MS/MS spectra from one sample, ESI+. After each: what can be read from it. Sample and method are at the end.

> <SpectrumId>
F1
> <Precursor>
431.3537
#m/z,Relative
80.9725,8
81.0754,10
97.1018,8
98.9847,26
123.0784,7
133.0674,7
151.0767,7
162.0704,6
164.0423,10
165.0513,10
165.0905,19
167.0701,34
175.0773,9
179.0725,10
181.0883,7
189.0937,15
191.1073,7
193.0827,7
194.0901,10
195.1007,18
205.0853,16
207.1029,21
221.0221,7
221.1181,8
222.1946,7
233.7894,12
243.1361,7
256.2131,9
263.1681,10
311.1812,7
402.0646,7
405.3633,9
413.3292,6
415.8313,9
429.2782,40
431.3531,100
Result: Ion formula C28H47O3+; adduct and structure open. This scan alone may not settle the call. Elutes at 552 s.

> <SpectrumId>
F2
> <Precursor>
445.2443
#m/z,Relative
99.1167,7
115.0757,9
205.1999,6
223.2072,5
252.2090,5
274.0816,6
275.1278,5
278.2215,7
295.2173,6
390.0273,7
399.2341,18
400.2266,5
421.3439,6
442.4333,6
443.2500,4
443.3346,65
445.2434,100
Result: Small ions: 115.0757 C6H11O2+, 99.1167 C7H15+. Elutes at 556 s.

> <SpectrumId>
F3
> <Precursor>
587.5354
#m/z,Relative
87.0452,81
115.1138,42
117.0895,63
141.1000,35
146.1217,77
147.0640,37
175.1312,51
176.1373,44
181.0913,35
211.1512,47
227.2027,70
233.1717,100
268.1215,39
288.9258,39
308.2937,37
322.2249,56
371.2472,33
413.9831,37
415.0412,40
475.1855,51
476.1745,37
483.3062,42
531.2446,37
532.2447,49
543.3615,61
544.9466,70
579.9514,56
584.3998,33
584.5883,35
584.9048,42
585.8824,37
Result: Best ion formula, uncertain: C37H72NaO3+. This ion alone may not settle the call. Elutes at 547 s.

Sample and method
MS platform: maXis
Study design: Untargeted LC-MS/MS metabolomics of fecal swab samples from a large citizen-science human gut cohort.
Run type: blank
Data set: AmericanGut3K dataset
MassIVE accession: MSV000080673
